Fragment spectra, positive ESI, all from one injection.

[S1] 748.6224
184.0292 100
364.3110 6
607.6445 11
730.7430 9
Ion formula probably C42H87NO7P+. Eluted at 63.5 min.

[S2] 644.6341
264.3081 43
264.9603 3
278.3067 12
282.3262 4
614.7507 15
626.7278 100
Likely inorganic or metal-containing ion. Eluted at 64.5 min.

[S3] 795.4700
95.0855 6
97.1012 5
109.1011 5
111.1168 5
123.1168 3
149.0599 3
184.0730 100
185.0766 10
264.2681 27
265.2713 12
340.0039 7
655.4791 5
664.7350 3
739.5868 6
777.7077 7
Small ions: 109.1011 C8H13+, 97.1012 C7H13+, 95.0855 C7H11+. Eluted at 66.4 min.

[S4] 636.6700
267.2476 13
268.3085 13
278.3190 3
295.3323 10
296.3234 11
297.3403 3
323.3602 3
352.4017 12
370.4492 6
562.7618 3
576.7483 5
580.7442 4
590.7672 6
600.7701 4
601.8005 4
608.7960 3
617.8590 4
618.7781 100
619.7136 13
The ion is C42H86NO2+. A better scan would help confirm this. Eluted at 66.4 min.

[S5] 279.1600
149.0231 100 C8H5O3+ (C8H18O lost)
Likely formula C16H22O4 ([M+H]+, ion C16H23O4+). Eluted at 68.5 min.
Structure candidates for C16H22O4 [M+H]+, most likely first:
- Diisobutyl phthalate, CC(C)COC(=O)c1ccccc1C(=O)OCC(C)C: 0.27
- Dibutyl phthalate, CCCCOC(=O)c1ccccc1C(=O)OCCCC: 0.03
- Octyl hydrogen phthalate, CCCCCCCCOC(=O)c1ccccc1C(=O)O: 0.03
- not listed: 0.67

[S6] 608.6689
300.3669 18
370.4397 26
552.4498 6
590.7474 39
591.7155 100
Ion formula probably C41H86NO+. A better scan would help confirm this. Eluted at 68.9 min.

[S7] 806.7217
507.5289 11
509.5405 10
521.5741 18
533.5611 11 C37H73O+
535.5666 100
537.5675 4
547.5839 17 C38H75O+
549.5789 31
561.5837 14
563.5930 13
788.8075 7
789.8453 10
The ion is C50H96NO6+. A better scan would help confirm this. Eluted at 69.0 min.

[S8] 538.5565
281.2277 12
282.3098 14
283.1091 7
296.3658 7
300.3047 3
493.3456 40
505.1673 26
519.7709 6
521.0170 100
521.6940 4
The ion is C35H72NO2+. A better scan would help confirm this. Eluted at 69.2 min.

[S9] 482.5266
282.3157 4
300.3261 5 C19H42NO+ (C13H26 lost)
328.3575 100 C21H46NO+ (C11H22 lost)
338.3782 20 C23H48N+ (C9H20O lost)
356.3888 3
394.4411 5 C27H56N+ (C5H12O lost)
426.4673 12 C28H60NO+ (C4H8 lost)
Ion formula probably C32H68NO+. A better scan would help confirm this. Eluted at 70.6 min.

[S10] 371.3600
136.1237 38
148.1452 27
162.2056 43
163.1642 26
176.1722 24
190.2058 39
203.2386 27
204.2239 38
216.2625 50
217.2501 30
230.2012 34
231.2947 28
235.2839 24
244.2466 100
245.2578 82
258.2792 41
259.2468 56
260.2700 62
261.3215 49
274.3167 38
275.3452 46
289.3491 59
Small ions: 148.1452 C6H18N3O+. Eluted at 71.6 min.

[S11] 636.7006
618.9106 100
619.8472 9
Ion formula probably C43H90NO+. Eluted at 72.1 min.

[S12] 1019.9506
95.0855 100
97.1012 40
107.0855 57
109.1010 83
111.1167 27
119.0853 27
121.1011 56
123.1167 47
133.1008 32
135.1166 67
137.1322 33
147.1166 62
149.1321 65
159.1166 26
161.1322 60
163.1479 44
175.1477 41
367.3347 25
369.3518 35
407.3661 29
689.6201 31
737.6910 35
Small ions: 159.1166 C12H15+, 123.1167 C9H15+, 121.1011 C9H13+, 111.1167 C8H15+, 109.1010 C8H13+, 107.0855 C8H11+, 97.1012 C7H13+, 95.0855 C7H11+. Eluted at 72.7 min.

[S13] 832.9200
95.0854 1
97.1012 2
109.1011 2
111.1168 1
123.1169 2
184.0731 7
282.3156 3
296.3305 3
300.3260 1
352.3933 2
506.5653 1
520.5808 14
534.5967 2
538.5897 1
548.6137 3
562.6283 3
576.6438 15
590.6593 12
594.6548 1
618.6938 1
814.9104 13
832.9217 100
Mass differences fit H2O to 814.9104. Small ions: 123.1169 C9H15+, 111.1168 C8H15+, 109.1011 C8H13+, 97.1012 C7H13+, 95.0854 C7H11+. Eluted at 73.1 min.

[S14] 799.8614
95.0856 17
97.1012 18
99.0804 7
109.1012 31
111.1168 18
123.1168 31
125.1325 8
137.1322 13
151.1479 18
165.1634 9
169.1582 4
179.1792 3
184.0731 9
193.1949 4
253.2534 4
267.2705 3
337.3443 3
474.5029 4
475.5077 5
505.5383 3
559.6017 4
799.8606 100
Small ions: 125.1325 C9H17+, 123.1168 C9H15+, 111.1168 C8H15+, 109.1012 C8H13+, 97.1012 C7H13+, 95.0856 C7H11+. Eluted at 73.3 min.

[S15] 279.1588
149.0232 100 C8H5O3+ (C8H18O lost)
[M+H]+ of C16H22O4; a weak lead is Dibutyl phthalate, CCCCOC(=O)c1ccccc1C(=O)OCCCC or something close to it. Eluted at 74.0 min.
Structure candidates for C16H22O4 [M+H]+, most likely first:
- Dibutyl phthalate, CCCCOC(=O)c1ccccc1C(=O)OCCCC: 0.52
- Diisobutyl phthalate, CC(C)COC(=O)c1ccccc1C(=O)OCC(C)C: 0.07
- MEHP, CCCCC(CC)COC(=O)c1ccccc1C(=O)O: 0.05
- not listed: 0.36

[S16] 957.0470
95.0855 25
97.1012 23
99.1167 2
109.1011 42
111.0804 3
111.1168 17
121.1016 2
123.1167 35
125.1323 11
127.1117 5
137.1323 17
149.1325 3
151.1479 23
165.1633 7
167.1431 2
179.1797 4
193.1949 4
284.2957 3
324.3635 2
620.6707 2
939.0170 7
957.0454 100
Small ions: 149.1325 C11H17+, 137.1323 C10H17+, 125.1323 C9H17+, 123.1167 C9H15+, 121.1016 C9H13+, 111.1168 C8H15+, 109.1011 C8H13+, 99.1167 C7H15+, 97.1012 C7H13+, 95.0855 C7H11+. Eluted at 74.8 min.

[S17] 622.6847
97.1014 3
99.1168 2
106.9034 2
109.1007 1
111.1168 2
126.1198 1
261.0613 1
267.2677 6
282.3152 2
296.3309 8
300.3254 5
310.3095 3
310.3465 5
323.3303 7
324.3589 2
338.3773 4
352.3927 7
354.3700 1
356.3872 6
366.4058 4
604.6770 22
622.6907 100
Ranked ion formulas (unconfirmed): C42H88NO+, score 0.88. If right, neutral C42H87NO, [M+H]+. Under C42H88NO+: fragments: 604.6770 C42H86N+, 356.3872 C23H50NO+, 354.3700 C23H48NO+, 352.3927 C24H50N+, 338.3773 C23H48N+, 323.3303 C22H43O+, 310.3465 C21H44N+, 300.3254 C19H42NO+, 296.3309 C20H42N+, 282.3152 C19H40N+, 267.2677 C18H35O+, 111.1168 C8H15+, 109.1007 C8H13+, 99.1168 C7H15+, 97.1014 C7H13+. Mass differences fit H2O to 604.6770. Eluted at 76.7 min.

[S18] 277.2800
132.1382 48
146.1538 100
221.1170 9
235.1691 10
Unknown. Eluted at 78.1 min.

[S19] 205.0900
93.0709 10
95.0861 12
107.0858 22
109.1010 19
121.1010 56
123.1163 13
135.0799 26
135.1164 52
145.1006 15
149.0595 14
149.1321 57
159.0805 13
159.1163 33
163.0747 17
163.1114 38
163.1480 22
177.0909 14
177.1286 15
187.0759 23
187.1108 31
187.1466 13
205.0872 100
Ion formula probably C9H17O3S+. The call may need more than this one scan. Eluted at 78.5 min.

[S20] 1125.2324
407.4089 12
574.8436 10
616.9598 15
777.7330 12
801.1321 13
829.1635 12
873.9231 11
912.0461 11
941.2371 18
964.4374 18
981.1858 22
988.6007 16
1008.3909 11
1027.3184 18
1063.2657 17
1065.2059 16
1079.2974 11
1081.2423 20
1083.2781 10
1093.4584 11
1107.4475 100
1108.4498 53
Mass differences fit CO2 to 1081.2423, C2H4O2 to 1065.2059, C12H20O10 to 801.1321. Eluted at 78.8 min.

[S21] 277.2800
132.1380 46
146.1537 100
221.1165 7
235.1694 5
Not annotated. Eluted at 80.3 min.

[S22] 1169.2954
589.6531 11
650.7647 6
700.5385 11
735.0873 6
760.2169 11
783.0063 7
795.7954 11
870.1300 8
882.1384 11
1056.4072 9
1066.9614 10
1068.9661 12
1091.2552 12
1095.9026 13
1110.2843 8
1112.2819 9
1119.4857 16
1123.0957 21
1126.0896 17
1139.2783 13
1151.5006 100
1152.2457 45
Mass differences fit CH2O to 1139.2783, C6H6 to 1091.2552. Eluted at 80.4 min.

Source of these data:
Source: Homo sapiens
Instrument: LTQ Orbitrap Velos
Material: primary lung fibroblasts
Treatment: icMERS-CoV infection
Method: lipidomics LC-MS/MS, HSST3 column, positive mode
Time: 12 h
Dataset: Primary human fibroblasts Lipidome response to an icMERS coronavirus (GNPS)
